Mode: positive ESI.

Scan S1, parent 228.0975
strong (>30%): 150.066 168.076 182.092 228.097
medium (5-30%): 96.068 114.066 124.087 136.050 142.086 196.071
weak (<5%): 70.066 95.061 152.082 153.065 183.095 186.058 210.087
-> Neutral losses: CH4O to 196.071, CH2O2 to 182.092, C2H4O2 to 168.076. Assigned ions: 196.071 C8H10N3O3+, 182.092 C8H12N3O2+, 168.076 C7H10N3O2+, 150.066 C7H8N3O+, 136.050 C6H6N3O+, 124.087 C6H10N3+. [M+H]+ of C9H13N3O4, probably COC(=O)NC(Cc1cncn1C)C(=O)O. Likely class: Carboxylic acids and derivatives. Estimated probability 0.75. tR 95 s.
Structure candidates for C9H13N3O4 [M+H]+, most likely first: 75% COC(=O)NC(Cc1cncn1C)C(=O)O; 25% not listed

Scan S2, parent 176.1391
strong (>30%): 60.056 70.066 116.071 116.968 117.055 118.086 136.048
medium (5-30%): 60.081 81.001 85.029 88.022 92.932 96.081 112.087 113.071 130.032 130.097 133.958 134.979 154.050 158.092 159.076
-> Neutral losses: C2H6O to 130.097. Tentative composition C7H18N3O2+. This spectrum alone may not be enough to confirm it. tR 97 s.

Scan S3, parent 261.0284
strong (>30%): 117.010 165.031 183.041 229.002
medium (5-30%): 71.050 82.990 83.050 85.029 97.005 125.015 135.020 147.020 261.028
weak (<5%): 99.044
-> Probably not a sample metabolite as such: calcium adduct ion, CaC8H13O7+. Estimated probability 0.67. tR 98 s.

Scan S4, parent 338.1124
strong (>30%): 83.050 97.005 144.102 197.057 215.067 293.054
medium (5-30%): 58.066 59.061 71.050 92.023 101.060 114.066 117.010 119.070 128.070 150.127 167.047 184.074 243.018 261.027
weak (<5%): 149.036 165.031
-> Neutral losses: C2H7N to 293.054. Fragments with one fitting formula: 144.102 C7H14NO2+, 83.050 C5H7O+, 71.050 C4H7O+. tR 98 s.

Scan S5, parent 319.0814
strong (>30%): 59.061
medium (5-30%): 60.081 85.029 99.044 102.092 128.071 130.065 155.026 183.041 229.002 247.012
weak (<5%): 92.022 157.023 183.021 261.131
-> Fragments with one fitting formula: 130.065 C9H8N+, 128.071 C6H10NO2+, 85.029 C4H5O2+. tR 99 s.

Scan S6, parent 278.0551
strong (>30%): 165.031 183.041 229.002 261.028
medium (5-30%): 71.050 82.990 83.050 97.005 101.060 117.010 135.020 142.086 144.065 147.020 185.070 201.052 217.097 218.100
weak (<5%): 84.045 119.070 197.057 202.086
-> Assigned ions: 229.002 C5H11O6P2+, 165.031 C5H10O4P+, 83.050 C5H7O+. Tentative composition C6H18NO7P2+. tR 100 s.

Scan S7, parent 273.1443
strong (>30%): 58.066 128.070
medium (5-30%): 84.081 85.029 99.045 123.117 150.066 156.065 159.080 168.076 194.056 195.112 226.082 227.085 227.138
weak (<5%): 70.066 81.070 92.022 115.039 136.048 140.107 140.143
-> Fragments: 195.112 C10H15N2O2+, 156.065 C7H10NO3+, 128.070 C6H10NO2+, 123.117 C9H15+, 85.029 C4H5O2+, 58.066 C3H8N+. Likely formula C12H20N2O5 ([M+H]+, ion C12H21N2O5+). Likely class: Carboxylic acids and derivatives. Estimated probability 0.76. tR 100 s.

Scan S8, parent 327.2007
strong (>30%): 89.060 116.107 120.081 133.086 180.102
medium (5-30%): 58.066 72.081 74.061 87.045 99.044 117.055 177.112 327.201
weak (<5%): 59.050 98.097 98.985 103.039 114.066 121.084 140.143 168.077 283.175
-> Fragments with one fitting formula: 133.086 C6H13O3+, 120.081 C8H10N+, 89.060 C4H9O2+. tR 103 s.

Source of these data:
Source: Homo sapiens
Instrument: Q-Exactive MS
Study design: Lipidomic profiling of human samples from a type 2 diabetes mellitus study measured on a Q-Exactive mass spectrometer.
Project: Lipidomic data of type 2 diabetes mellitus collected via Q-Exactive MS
